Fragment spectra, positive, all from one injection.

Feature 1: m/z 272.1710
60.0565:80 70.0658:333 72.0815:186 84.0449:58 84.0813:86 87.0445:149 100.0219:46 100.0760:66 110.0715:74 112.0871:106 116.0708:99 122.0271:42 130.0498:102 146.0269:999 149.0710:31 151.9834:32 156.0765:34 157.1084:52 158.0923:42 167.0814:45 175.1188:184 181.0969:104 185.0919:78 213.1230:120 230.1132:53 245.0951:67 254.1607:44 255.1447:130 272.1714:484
Ion formula C11H22N5O3+; adduct and structure open. Likely class: Carboxylic acids and derivatives. tR 9.9 min. CE 30.
Assigned peaks: 70.0658 = C4H8N+; 72.0815 = C4H10N+; 84.0449 = C4H6NO+; 84.0813 = C5H10N+; 87.0445 = C4H7O2+; 100.0760 = C5H10NO+; 110.0715 = C5H8N3+; 112.0871 = C5H10N3+; 116.0708 = C5H10NO2+; 130.0498 = C5H8NO3+; 157.1084 = C6H13N4O+; 158.0923 = C6H12N3O2+; 167.0814 = C8H11N2O2+; 175.1188 = C6H15N4O2+ (C5H7NO lost); 181.0969 = C9H13N2O2+ (C2H9N3O lost); 185.0919 = C8H13N2O3+ (C3H9N3 lost); 213.1230 = C10H17N2O3+ (CH5N3 lost); 254.1607 = C11H20N5O2+ (H2O lost); 255.1447 = C11H19N4O3+ (NH3 lost); 272.1714 = precursor

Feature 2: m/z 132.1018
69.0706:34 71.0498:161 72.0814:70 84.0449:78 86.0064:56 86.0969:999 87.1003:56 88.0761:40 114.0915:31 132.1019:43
[M+H]+ of C6H13NO2; a weak lead is Leucine, CC(C)CC(N)C(=O)O or something close to it. tR 9.9 min. CE 30.
Chance of each structure for C6H13NO2 [M+H]+: Leucine, CC(C)CC(N)C(=O)O, p=0.26; Isoleucine, CCC(C)C(N)C(=O)O, p=0.09; something else, p=0.65
Assigned peaks: 71.0498 = C4H7O+ (C2H7NO lost); 72.0814 = C4H10N+ (C2H4O2 lost); 84.0449 = C4H6NO+ (C2H8O lost); 86.0969 = C5H12N+ (CH2O2 lost); 88.0761 = C4H10NO+ (C2H4O lost); 132.1019 = precursor

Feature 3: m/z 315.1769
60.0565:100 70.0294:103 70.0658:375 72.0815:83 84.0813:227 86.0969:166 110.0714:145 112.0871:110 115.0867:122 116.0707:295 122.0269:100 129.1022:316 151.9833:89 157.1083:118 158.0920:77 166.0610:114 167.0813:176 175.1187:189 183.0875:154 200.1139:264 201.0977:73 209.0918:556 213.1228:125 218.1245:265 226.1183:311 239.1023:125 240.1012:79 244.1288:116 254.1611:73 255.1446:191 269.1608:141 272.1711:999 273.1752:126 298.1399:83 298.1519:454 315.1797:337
Tentative formulas, best first: C12H23N6O4+ (score 0.66, explains 96%). The first would be C12H22N6O4 as [M+H]+. Under C12H23N6O4+: peaks explained: 298.1519 C12H20N5O4+, 272.1711 C11H22N5O3+, 255.1446 C11H19N4O3+, 254.1611 C11H20N5O2+, 244.1288 C10H18N3O4+, 226.1183 C10H16N3O3+, 218.1245 C7H16N5O3+, 209.0918 C10H13N2O3+, 201.0977 C7H13N4O3+, 200.1139 C7H14N5O2+, 183.0875 C7H11N4O2+, 175.1187 C6H15N4O2+, 167.0813 C8H11N2O2+, 166.0610 C7H8N3O2+, 158.0920 C6H12N3O2+, 157.1083 C6H13N4O+, 129.1022 C6H13N2O+, 116.0707 C5H10NO2+, 115.0867 C5H11N2O+, 112.0871 C5H10N3+, 110.0714 C5H8N3+, 86.0969 C5H12N+, 84.0813 C5H10N+, 72.0815 C4H10N+, 70.0658 C4H8N+, 70.0294 C3H4NO+. Precursor loses NH3 to 298.1519, HNCO to 272.1711. tR 9.9 min. CE 30.

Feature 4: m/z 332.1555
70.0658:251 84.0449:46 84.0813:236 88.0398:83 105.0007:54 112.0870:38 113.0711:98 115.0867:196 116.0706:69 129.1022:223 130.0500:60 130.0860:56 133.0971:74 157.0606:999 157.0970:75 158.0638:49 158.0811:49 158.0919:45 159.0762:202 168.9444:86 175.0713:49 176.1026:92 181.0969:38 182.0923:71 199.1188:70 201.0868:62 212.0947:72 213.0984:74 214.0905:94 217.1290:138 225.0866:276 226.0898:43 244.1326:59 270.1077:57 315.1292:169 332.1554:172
Precursor loses NH3 to 315.1292. By mass alone: 159.0762 C6H11N2O3+, 157.0606 C6H9N2O3+, 133.0971 C5H13N2O2+, 130.0500 C5H8NO3+, 116.0706 C5H10NO2+, 115.0867 C5H11N2O+, 113.0711 C5H9N2O+, 88.0398 C3H6NO2+, 84.0813 C5H10N+, 70.0658 C4H8N+. Commonly read as 84.0813 (lysine or pipecolate immonium), 70.0658 (proline immonium), though other structures fit. tR 9.9 min. CE 30.

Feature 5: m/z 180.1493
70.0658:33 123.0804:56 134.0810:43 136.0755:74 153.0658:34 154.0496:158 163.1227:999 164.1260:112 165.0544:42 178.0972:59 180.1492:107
Best ion formula, uncertain: C10H18N3+. This ion alone may not settle the call. tR 9.9 min. CE 30.
Assigned peaks: 163.1227 = C10H15N2+ (NH3 lost); 180.1492 = precursor

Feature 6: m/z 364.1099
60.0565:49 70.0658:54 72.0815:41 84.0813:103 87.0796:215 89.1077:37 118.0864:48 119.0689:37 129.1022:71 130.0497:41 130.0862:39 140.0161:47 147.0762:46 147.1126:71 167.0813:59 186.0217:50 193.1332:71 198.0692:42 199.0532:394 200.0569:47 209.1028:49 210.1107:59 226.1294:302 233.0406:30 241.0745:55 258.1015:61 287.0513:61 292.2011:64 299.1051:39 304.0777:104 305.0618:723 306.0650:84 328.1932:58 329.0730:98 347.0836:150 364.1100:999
Tentative formulas, best first: C17H16F2N3O4+ (score 0.56, explains 81%). The first would be C17H15F2N3O4 as [M+H]+. Under C17H16F2N3O4+: assigned ions: 347.0836 C17H13F2N2O4+, 329.0730 C17H11F2N2O3+, 305.0618 C16H11F2O4+, 304.0777 C16H12F2NO3+, 287.0513 C16H9F2O3+, 199.0532 C5H9F2N2O4+, 198.0692 C5H10F2N3O3+, 167.0813 C8H11N2O2+, 147.0762 C5H11N2O3+, 140.0161 C3H4F2NO3+, 130.0862 C6H12NO2+, 130.0497 C5H8NO3+, 118.0864 C5H12NO2+, 84.0813 C5H10N+, 72.0815 C4H10N+, 70.0658 C4H8N+. Precursor loses NH3 to 347.0836, H2O + NH3 to 329.0730. tR 9.9 min. CE 30.

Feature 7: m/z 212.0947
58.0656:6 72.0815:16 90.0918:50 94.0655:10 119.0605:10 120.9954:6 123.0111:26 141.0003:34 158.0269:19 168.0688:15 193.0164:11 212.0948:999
Best ion formula, uncertain: C7H18NO4S+. tR 10.0 min. CE 30.
Chance of each structure for C7H17NO4S [M+H]+: C[N+](C)(CCO)CCCS(=O)(=O)[O-], p=0.27; CCN(CCO)CCCS(=O)(=O)O (in silico), p=0.03; something else, p=0.70
Assigned peaks: 58.0656 = C3H8N+; 72.0815 = C4H10N+; 90.0918 = C4H12NO+; 94.0655 = C6H8N+; 123.0111 = C3H7O3S+ (C4H11NO lost); 168.0688 = C5H14NO3S+ (C2H4O lost); 212.0948 = precursor

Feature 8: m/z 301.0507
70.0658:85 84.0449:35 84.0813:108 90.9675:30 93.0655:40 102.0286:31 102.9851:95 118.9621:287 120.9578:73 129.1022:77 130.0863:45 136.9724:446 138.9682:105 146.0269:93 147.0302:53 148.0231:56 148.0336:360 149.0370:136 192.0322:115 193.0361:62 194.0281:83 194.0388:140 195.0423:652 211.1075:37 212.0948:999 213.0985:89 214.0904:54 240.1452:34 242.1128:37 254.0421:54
By mass alone: 84.0813 C5H10N+, 70.0658 C4H8N+. tR 10.0 min. CE 30.

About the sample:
Species: Mus musculus gut microbiota
MS platform: Thermo Q Exactive Orbitrap
Sample: method: HILIC positive mode; material: culture medium of fecal microbiota; treatment: 13C-cellulose; dose: 4 g/L; time: 24 h; chromatography: HILIC; SeQuant ZIC-HILIC (150 x 2.1mm, 5um)
Study: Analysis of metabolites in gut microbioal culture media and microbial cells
